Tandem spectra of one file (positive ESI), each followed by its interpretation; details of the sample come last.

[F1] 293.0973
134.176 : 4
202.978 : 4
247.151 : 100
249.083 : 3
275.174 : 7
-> Best ion formula, uncertain: C10H17N2O8+. This ion alone may not settle the call. Some main peaks are unassigned, so the spectrum may be mixed. Elutes at 234 s.

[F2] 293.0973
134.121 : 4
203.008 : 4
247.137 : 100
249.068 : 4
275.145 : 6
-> Best ion formula, uncertain: C10H17N2O8+. This ion alone may not settle the call. Some main peaks are unassigned, so the spectrum may be mixed. Elutes at 231 s.

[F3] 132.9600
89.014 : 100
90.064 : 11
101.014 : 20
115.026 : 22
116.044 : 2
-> Reads as inorganic or metal-containing ion. A better scan would help confirm this. Confidence 0.78. Elutes at 233 s.

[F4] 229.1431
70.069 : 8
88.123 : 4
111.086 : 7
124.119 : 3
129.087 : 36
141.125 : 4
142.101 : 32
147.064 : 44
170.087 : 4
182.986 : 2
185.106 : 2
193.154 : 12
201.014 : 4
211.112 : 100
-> Best ion formula, uncertain: C12H21O4+. A better scan would help confirm this. Some main peaks are unassigned, so the spectrum may be mixed. Elutes at 231 s.

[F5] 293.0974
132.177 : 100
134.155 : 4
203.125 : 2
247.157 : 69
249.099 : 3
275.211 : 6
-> Best ion formula, uncertain: C10H17N2O8+. This ion alone may not settle the call. Some main peaks are unassigned, so the spectrum may be mixed. Elutes at 239 s.

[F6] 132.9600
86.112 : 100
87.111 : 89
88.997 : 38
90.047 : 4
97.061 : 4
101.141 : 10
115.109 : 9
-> Reads as inorganic or metal-containing ion. A better scan would help confirm this. Confidence 0.78. Elutes at 236 s.

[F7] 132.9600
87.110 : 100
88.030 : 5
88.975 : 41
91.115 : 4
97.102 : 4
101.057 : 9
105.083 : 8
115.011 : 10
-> Reads as inorganic or metal-containing ion. A better scan would help confirm this. Confidence 0.78. Elutes at 238 s.

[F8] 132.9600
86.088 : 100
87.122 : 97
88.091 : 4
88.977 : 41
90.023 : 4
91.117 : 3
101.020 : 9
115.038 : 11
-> Reads as inorganic or metal-containing ion. A better scan would help confirm this. Confidence 0.78. Elutes at 235 s.

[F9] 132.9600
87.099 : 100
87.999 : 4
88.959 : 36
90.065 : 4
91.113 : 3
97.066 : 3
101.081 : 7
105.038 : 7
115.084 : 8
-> Reads as inorganic or metal-containing ion. A better scan would help confirm this. Confidence 0.78. Elutes at 234 s.

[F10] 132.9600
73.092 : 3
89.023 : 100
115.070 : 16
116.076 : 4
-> Reads as inorganic or metal-containing ion. A better scan would help confirm this. Confidence 0.78. Elutes at 231 s.

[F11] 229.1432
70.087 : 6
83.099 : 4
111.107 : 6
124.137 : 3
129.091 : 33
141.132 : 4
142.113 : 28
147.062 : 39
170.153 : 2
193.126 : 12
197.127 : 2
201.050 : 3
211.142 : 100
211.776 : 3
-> Best ion formula, uncertain: C12H21O4+. A better scan would help confirm this. Some main peaks are unassigned, so the spectrum may be mixed. Elutes at 237 s.

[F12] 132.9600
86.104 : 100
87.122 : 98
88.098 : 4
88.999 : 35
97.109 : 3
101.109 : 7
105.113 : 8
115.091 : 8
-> Reads as inorganic or metal-containing ion. A better scan would help confirm this. Confidence 0.78. Elutes at 237 s.

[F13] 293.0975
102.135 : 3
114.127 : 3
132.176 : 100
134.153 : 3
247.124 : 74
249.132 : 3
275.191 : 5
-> Best ion formula, uncertain: C10H17N2O8+. This ion alone may not settle the call. Some main peaks are unassigned, so the spectrum may be mixed. Elutes at 240 s.

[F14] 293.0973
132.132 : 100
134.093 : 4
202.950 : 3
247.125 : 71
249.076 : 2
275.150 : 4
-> Best ion formula, uncertain: C10H17N2O8+. This ion alone may not settle the call. Some main peaks are unassigned, so the spectrum may be mixed. Elutes at 232 s.

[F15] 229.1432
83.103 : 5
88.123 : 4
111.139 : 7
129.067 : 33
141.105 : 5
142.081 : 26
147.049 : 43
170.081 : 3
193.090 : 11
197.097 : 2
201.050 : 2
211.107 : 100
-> Best ion formula, uncertain: C12H21O4+. A better scan would help confirm this. Some main peaks are unassigned, so the spectrum may be mixed. Elutes at 239 s.

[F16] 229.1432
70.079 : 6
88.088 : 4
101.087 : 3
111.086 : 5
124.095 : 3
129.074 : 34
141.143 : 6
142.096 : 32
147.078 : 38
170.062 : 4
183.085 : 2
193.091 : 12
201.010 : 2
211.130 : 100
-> Best ion formula, uncertain: C12H21O4+. A better scan would help confirm this. Some main peaks are unassigned, so the spectrum may be mixed. Elutes at 232 s.

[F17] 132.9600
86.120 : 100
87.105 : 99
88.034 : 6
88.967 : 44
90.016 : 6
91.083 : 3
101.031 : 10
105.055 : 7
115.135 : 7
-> Reads as inorganic or metal-containing ion. A better scan would help confirm this. Confidence 0.78. Elutes at 239 s.

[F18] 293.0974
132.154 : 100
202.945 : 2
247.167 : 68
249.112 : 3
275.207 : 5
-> Best ion formula, uncertain: C10H17N2O8+. This ion alone may not settle the call. Some main peaks are unassigned, so the spectrum may be mixed. Elutes at 236 s.

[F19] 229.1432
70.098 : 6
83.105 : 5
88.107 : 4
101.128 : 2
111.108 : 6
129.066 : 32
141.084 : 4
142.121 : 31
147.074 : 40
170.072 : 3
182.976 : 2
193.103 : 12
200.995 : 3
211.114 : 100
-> Best ion formula, uncertain: C12H21O4+. A better scan would help confirm this. Some main peaks are unassigned, so the spectrum may be mixed. Elutes at 233 s.

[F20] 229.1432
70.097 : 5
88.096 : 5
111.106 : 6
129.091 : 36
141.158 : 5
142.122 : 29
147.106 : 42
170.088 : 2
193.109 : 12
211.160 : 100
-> Best ion formula, uncertain: C12H21O4+. A better scan would help confirm this. Some main peaks are unassigned, so the spectrum may be mixed. Elutes at 238 s.

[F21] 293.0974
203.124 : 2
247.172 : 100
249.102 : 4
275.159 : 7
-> Best ion formula, uncertain: C10H17N2O8+. This ion alone may not settle the call. Some main peaks are unassigned, so the spectrum may be mixed. Elutes at 238 s.

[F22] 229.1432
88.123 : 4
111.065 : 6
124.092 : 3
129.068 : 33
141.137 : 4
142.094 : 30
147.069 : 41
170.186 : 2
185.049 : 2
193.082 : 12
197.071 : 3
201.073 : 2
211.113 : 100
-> Best ion formula, uncertain: C12H21O4+. A better scan would help confirm this. Some main peaks are unassigned, so the spectrum may be mixed. Elutes at 235 s.

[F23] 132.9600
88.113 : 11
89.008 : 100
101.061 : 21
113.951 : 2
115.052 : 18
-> Reads as inorganic or metal-containing ion. A better scan would help confirm this. Confidence 0.78. Elutes at 232 s.

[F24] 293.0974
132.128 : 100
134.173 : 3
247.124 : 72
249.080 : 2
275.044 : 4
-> Best ion formula, uncertain: C10H17N2O8+. This ion alone may not settle the call. Some main peaks are unassigned, so the spectrum may be mixed. Elutes at 237 s.

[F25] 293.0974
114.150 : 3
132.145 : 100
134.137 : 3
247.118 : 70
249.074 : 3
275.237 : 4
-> Best ion formula, uncertain: C10H17N2O8+. This ion alone may not settle the call. Some main peaks are unassigned, so the spectrum may be mixed. Elutes at 235 s.

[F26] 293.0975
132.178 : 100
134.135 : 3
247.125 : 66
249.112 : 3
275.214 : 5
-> Best ion formula, uncertain: C10H17N2O8+. This ion alone may not settle the call. Some main peaks are unassigned, so the spectrum may be mixed. Elutes at 241 s.

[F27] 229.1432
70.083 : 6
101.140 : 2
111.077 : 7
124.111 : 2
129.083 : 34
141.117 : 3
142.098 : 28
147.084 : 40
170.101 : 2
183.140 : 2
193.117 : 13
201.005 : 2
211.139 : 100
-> Best ion formula, uncertain: C12H21O4+. Some main peaks are unassigned, so the spectrum may be mixed. Elutes at 236 s.

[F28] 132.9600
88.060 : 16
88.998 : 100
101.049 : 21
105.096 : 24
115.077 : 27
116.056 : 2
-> Reads as inorganic or metal-containing ion. A better scan would help confirm this. Confidence 0.78. Elutes at 240 s.

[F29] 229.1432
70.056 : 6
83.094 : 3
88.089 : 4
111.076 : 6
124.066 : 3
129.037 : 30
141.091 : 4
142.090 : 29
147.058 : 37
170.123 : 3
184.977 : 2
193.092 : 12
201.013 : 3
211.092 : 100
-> Best ion formula, uncertain: C12H21O4+. A better scan would help confirm this. Some main peaks are unassigned, so the spectrum may be mixed. Elutes at 234 s.

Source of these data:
Organism or sample type: Homo sapiens
MS platform: LTQ Orbitrap Velos (Thermo Scientific)
Material: maternal plasma
Dataset: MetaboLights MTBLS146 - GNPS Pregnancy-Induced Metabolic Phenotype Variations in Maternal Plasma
Keywords: Homo sapiens
Repository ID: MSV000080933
